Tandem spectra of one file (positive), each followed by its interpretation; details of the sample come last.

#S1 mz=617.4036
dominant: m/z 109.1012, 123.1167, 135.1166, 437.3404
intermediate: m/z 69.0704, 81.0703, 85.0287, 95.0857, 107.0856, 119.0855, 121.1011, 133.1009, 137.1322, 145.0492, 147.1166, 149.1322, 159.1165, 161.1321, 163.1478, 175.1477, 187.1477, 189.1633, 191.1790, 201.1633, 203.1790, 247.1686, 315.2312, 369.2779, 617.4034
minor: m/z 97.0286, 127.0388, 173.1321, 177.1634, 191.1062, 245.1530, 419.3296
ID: Ion C36H57O8+, likely [M+H]+ of C36H56O8; structure open. tR 7.5 min.
Peak assignments: 617.4034: C36H57O8+ (precursor) | 437.3404: C30H45O2+ (C6H12O6 lost) | 419.3296: C30H43O+ (C6H14O7 lost) | 369.2779: C25H37O2+ | 315.2312: C21H31O2+ | 247.1686: C16H23O2+ | 245.1530: C16H21O2+ | 203.1790: C15H23+ | 201.1633: C15H21+ | 191.1790: C14H23+ | 191.1062: C12H15O2+ | 189.1633: C14H21+ | 187.1477: C14H19+ | 177.1634: C13H21+ | 175.1477: C13H19+ | 173.1321: C13H17+ | 163.1478: C12H19+ | 161.1321: C12H17+ | 159.1165: C12H15+ | 149.1322: C11H17+ | 147.1166: C11H15+ | 145.0492: C6H9O4+ | 137.1322: C10H17+ | 135.1166: C10H15+ | 133.1009: C10H13+ | 127.0388: C6H7O3+ | 123.1167: C9H15+ | 121.1011: C9H13+ | 119.0855: C9H11+ | 109.1012: C8H13+ | 107.0856: C8H11+ | 97.0286: C5H5O2+ | 95.0857: C7H11+ | 85.0287: C4H5O2+ | 81.0703: C6H9+ | 69.0704: C5H9+
Structure candidates for C36H56O8 [M+H]+, most likely first: CC(C)=CC1C=C(C2CCC3(C)C2CCC2C4(C)CCC(OC5OC(CO)C(O)C(O)C5O)C(C)(C)C4CCC23C)C(=O)O1 10% | none of these 90%

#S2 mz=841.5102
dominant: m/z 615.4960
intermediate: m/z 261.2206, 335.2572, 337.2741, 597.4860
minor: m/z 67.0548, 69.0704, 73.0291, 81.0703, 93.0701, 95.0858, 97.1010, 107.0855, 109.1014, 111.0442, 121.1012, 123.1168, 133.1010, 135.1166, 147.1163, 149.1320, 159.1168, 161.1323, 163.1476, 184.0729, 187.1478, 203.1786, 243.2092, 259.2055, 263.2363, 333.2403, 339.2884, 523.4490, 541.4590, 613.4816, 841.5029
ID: Fragments with one fitting formula: 149.1320 C11H17+, 135.1166 C10H15+, 133.1010 C10H13+, 123.1168 C9H15+, 121.1012 C9H13+, 109.1014 C8H13+, 95.0858 C7H11+, 81.0703 C6H9+, 69.0704 C5H9+. tR 7.5 min.

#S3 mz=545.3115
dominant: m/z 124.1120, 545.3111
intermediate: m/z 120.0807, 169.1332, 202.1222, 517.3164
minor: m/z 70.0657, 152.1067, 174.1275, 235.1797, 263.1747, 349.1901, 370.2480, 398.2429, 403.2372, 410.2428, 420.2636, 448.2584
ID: Neutral losses: CO to 517.3164. Fragments with one fitting formula: 124.1120 C8H14N+, 120.0807 C8H10N+, 70.0657 C4H8N+. tR 7.5 min.

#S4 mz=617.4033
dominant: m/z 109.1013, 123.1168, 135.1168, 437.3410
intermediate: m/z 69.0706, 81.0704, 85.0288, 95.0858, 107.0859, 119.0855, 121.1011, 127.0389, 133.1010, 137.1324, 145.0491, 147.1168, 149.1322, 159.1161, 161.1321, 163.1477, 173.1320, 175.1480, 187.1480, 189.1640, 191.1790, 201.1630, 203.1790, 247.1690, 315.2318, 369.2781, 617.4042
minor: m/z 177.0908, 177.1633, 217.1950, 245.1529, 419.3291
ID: Ion C36H57O8+, likely [M+H]+ of C36H56O8; structure open. tR 7.6 min.
Peak assignments: 617.4042: C36H57O8+ (precursor) | 437.3410: C30H45O2+ (C6H12O6 lost) | 419.3291: C30H43O+ (C6H14O7 lost) | 369.2781: C25H37O2+ | 315.2318: C21H31O2+ | 247.1690: C16H23O2+ | 245.1529: C16H21O2+ | 217.1950: C16H25+ | 203.1790: C15H23+ | 201.1630: C15H21+ | 191.1790: C14H23+ | 189.1640: C14H21+ | 187.1480: C14H19+ | 177.1633: C13H21+ | 177.0908: C11H13O2+ | 175.1480: C13H19+ | 173.1320: C13H17+ | 163.1477: C12H19+ | 161.1321: C12H17+ | 159.1161: C12H15+ | 149.1322: C11H17+ | 147.1168: C11H15+ | 145.0491: C6H9O4+ | 137.1324: C10H17+ | 135.1168: C10H15+ | 133.1010: C10H13+ | 127.0389: C6H7O3+ | 123.1168: C9H15+ | 121.1011: C9H13+ | 119.0855: C9H11+ | 109.1013: C8H13+ | 107.0859: C8H11+ | 95.0858: C7H11+ | 85.0288: C4H5O2+ | 81.0704: C6H9+ | 69.0706: C5H9+
Structure candidates for C36H56O8 [M+H]+, most likely first: CC(C)=CC1C=C(C2CCC3(C)C2CCC2C4(C)CCC(OC5OC(CO)C(O)C(O)C5O)C(C)(C)C4CCC23C)C(=O)O1 10% | none of these 90%

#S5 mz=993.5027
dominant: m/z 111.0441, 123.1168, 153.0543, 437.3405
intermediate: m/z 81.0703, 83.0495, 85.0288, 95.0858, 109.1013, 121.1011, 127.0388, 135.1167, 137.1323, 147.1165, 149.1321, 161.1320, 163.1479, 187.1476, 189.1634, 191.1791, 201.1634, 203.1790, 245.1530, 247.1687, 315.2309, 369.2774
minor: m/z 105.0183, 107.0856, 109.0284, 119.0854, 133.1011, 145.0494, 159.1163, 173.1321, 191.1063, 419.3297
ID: Fragments with one fitting formula: 173.1321 C13H17+, 163.1479 C12H19+, 161.1320 C12H17+, 159.1163 C12H15+, 149.1321 C11H17+, 147.1165 C11H15+, 137.1323 C10H17+, 135.1167 C10H15+, 133.1011 C10H13+, 127.0388 C6H7O3+, 123.1168 C9H15+, 121.1011 C9H13+, 119.0854 C9H11+, 111.0441 C6H7O2+, 109.1013 C8H13+, 109.0284 C6H5O2+, 107.0856 C8H11+, 105.0183 C3H5O4+, 95.0858 C7H11+, 85.0288 C4H5O2+, 83.0495 C5H7O+, 81.0703 C6H9+. tR 7.6 min.

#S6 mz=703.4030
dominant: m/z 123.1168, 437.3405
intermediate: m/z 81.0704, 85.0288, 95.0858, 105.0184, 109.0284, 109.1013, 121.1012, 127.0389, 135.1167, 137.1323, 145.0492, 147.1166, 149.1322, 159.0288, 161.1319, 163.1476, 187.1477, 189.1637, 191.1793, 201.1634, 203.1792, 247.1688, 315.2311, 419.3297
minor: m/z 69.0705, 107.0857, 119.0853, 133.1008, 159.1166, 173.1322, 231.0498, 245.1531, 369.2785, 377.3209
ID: Tentative composition C39H59O11+. This scan alone may not settle the call. tR 7.6 min.
Peak assignments: 437.3405: C30H45O2+ | 419.3297: C30H43O+ | 377.3209: C28H41+ | 369.2785: C25H37O2+ | 315.2311: C21H31O2+ | 247.1688: C16H23O2+ | 245.1531: C16H21O2+ | 231.0498: C9H11O7+ | 203.1792: C15H23+ | 201.1634: C15H21+ | 191.1793: C14H23+ | 189.1637: C14H21+ | 187.1477: C14H19+ | 173.1322: C13H17+ | 163.1476: C12H19+ | 161.1319: C12H17+ | 159.1166: C12H15+ | 159.0288: C6H7O5+ | 149.1322: C11H17+ | 147.1166: C11H15+ | 145.0492: C6H9O4+ | 137.1323: C10H17+ | 135.1167: C10H15+ | 133.1008: C10H13+ | 127.0389: C6H7O3+ | 123.1168: C9H15+ | 121.1012: C9H13+ | 119.0853: C9H11+ | 109.1013: C8H13+ | 109.0284: C6H5O2+ | 107.0857: C8H11+ | 105.0184: C3H5O4+ | 95.0858: C7H11+ | 85.0288: C4H5O2+ | 81.0704: C6H9+ | 69.0705: C5H9+

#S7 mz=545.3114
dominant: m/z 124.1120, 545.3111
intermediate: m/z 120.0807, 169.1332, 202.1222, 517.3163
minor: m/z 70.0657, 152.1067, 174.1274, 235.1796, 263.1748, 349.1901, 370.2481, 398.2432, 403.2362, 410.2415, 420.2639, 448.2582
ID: Neutral losses: CO to 517.3163. Fragments with one fitting formula: 124.1120 C8H14N+, 120.0807 C8H10N+, 70.0657 C4H8N+. tR 7.5 min.

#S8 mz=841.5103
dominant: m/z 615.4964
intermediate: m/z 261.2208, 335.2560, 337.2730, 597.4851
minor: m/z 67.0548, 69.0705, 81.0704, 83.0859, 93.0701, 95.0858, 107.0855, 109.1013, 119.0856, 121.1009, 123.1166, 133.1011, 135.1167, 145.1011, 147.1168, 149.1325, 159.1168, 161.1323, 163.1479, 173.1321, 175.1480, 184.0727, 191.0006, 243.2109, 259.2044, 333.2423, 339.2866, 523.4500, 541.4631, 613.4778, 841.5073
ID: Fragments with one fitting formula: 163.1479 C12H19+, 159.1168 C12H15+, 149.1325 C11H17+, 135.1167 C10H15+, 133.1011 C10H13+, 121.1009 C9H13+, 109.1013 C8H13+, 95.0858 C7H11+, 93.0701 C7H9+, 81.0704 C6H9+. tR 7.5 min.

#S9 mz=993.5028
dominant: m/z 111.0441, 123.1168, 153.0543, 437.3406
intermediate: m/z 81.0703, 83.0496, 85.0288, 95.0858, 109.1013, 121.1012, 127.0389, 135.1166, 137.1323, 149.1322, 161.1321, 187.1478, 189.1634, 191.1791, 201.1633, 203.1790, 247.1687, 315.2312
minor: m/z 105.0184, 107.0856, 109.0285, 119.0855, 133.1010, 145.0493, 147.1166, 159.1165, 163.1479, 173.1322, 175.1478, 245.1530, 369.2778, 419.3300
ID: Ion C49H78NaO19+, likely [M+Na]+ of C49H78O19; structure open. Another ion of the same compound would help confirm this. tR 7.6 min.
Peak assignments: 315.2312: C21H31O2+ | 247.1687: C16H23O2+ | 245.1530: C16H21O2+ | 203.1790: C15H23+ | 201.1633: C15H21+ | 191.1791: C14H23+ | 189.1634: C14H21+ | 187.1478: C14H19+ | 175.1478: C13H19+ | 173.1322: C13H17+ | 163.1479: C12H19+ | 161.1321: C12H17+ | 159.1165: C12H15+ | 153.0543: C8H9O3+ | 149.1322: C11H17+ | 147.1166: C11H15+ | 145.0493: C6H9O4+ | 137.1323: C10H17+ | 135.1166: C10H15+ | 133.1010: C10H13+ | 127.0389: C6H7O3+ | 123.1168: C9H15+ | 121.1012: C9H13+ | 119.0855: C9H11+ | 111.0441: C6H7O2+ | 109.1013: C8H13+ | 109.0285: C6H5O2+ | 107.0856: C8H11+ | 105.0184: C3H5O4+ | 95.0858: C7H11+ | 85.0288: C4H5O2+ | 83.0496: C5H7O+ | 81.0703: C6H9+

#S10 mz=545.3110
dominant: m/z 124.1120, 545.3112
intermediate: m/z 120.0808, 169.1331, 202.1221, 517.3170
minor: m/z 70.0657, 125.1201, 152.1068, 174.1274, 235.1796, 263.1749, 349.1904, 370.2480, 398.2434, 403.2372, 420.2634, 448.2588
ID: Neutral losses: CO to 517.3170. Fragments with one fitting formula: 124.1120 C8H14N+, 120.0808 C8H10N+, 70.0657 C4H8N+. tR 7.6 min.

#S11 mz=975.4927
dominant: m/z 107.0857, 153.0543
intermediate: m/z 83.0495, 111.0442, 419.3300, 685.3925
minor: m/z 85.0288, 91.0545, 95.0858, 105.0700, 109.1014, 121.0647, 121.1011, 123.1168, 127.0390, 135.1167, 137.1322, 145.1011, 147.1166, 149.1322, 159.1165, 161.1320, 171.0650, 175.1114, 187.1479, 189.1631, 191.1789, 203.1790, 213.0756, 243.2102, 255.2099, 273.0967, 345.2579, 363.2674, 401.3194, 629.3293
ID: Fragments with one fitting formula: 135.1167 C10H15+, 111.0442 C6H7O2+, 109.1014 C8H13+, 107.0857 C8H11+, 95.0858 C7H11+, 83.0495 C5H7O+. tR 7.6 min.

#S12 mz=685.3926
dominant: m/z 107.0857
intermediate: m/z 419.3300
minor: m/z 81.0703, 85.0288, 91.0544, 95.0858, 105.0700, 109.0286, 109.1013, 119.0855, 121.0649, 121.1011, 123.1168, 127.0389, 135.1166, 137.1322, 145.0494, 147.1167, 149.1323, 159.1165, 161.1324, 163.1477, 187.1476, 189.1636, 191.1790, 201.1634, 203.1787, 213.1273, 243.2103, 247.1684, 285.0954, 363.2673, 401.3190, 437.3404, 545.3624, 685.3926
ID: Tentative composition C37H58NaO10+. Another ion of the same compound would help confirm this. tR 7.6 min.
Peak assignments: 685.3926: C37H58NaO10+ (precursor) | 243.2103: C18H27+ | 213.1273: C15H17O+ | 203.1787: C15H23+ | 201.1634: C15H21+ | 191.1790: C14H23+ | 189.1636: C14H21+ | 187.1476: C14H19+ | 161.1324: C12H17+ | 159.1165: C12H15+ | 137.1322: C10H17+ | 135.1166: C10H15+ | 127.0389: C6H7O3+ | 123.1168: C9H15+ | 121.1011: C9H13+ | 109.1013: C8H13+ | 109.0286: C6H5O2+ | 107.0857: C8H11+ | 105.0700: C8H9+ | 95.0858: C7H11+ | 85.0288: C4H5O2+

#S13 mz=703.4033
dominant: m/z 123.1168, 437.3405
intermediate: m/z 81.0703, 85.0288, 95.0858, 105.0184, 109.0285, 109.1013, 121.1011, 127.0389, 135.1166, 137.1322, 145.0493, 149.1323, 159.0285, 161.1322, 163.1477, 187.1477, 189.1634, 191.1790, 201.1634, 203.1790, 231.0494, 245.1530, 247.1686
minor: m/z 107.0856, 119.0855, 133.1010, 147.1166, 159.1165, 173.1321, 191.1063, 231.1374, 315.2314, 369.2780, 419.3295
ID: Formula candidates: C39H59O11+ 0.28; C32H64O14P+ 0.22. Fragments with one fitting formula: 173.1321 C13H17+, 163.1477 C12H19+, 161.1322 C12H17+, 159.1165 C12H15+, 149.1323 C11H17+, 147.1166 C11H15+, 137.1322 C10H17+, 135.1166 C10H15+, 133.1010 C10H13+, 127.0389 C6H7O3+, 123.1168 C9H15+, 121.1011 C9H13+, 119.0855 C9H11+, 109.1013 C8H13+, 109.0285 C6H5O2+, 107.0856 C8H11+, 105.0184 C3H5O4+, 95.0858 C7H11+, 85.0288 C4H5O2+, 81.0703 C6H9+. tR 7.6 min.

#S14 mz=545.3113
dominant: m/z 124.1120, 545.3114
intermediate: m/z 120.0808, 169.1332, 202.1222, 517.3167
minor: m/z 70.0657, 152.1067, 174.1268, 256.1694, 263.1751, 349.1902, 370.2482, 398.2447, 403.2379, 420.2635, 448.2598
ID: Neutral losses: CO to 517.3167. Fragments with one fitting formula: 124.1120 C8H14N+, 120.0808 C8H10N+, 70.0657 C4H8N+. tR 7.5 min.

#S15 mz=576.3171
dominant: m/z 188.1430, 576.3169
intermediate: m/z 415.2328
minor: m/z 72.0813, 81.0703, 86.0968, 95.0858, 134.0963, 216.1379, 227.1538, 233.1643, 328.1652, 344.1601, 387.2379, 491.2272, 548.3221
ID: Ion C32H42N5O5+, likely [M+H]+ of C32H41N5O5; structure open. tR 7.5 min.
Peak assignments: 576.3169: C32H42N5O5+ (precursor) | 548.3221: C31H42N5O4+ (CO lost) | 491.2272: C27H31N4O5+ (C5H11N lost) | 415.2328: C22H31N4O4+ (C10H11NO lost) | 387.2379: C21H31N4O3+ (C11H11NO2 lost) | 344.1601: C18H22N3O4+ | 233.1643: C14H21N2O+ | 227.1538: C15H19N2+ | 216.1379: C14H18NO+ | 188.1430: C13H18N+ | 134.0963: C9H12N+ | 86.0968: C5H12N+

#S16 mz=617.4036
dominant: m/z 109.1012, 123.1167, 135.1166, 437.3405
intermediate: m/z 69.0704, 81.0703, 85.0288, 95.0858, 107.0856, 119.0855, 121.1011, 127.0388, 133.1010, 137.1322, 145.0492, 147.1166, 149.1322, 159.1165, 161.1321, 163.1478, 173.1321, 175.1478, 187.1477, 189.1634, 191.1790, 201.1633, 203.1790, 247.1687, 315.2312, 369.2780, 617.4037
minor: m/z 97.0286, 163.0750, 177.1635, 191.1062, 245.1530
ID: Ion C36H57O8+, likely [M+H]+ of C36H56O8; structure open. tR 7.5 min.
Peak assignments: 617.4037: C36H57O8+ (precursor) | 437.3405: C30H45O2+ (C6H12O6 lost) | 369.2780: C25H37O2+ | 315.2312: C21H31O2+ | 247.1687: C16H23O2+ | 245.1530: C16H21O2+ | 203.1790: C15H23+ | 201.1633: C15H21+ | 191.1790: C14H23+ | 191.1062: C12H15O2+ | 189.1634: C14H21+ | 187.1477: C14H19+ | 177.1635: C13H21+ | 175.1478: C13H19+ | 173.1321: C13H17+ | 163.1478: C12H19+ | 163.0750: C10H11O2+ | 161.1321: C12H17+ | 159.1165: C12H15+ | 149.1322: C11H17+ | 147.1166: C11H15+ | 145.0492: C6H9O4+ | 137.1322: C10H17+ | 135.1166: C10H15+ | 133.1010: C10H13+ | 127.0388: C6H7O3+ | 123.1167: C9H15+ | 121.1011: C9H13+ | 119.0855: C9H11+ | 109.1012: C8H13+ | 107.0856: C8H11+ | 97.0286: C5H5O2+ | 95.0858: C7H11+ | 85.0288: C4H5O2+ | 81.0703: C6H9+ | 69.0704: C5H9+
Structure candidates for C36H56O8 [M+H]+, most likely first: CC(C)=CC1C=C(C2CCC3(C)C2CCC2C4(C)CCC(OC5OC(CO)C(O)C(O)C5O)C(C)(C)C4CCC23C)C(=O)O1 10% | none of these 90%

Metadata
Source: Ceanothus americanus
MS platform: Orbitrap Fusion
This injection: material: flower; setting: botanical garden, adult live plants
Project: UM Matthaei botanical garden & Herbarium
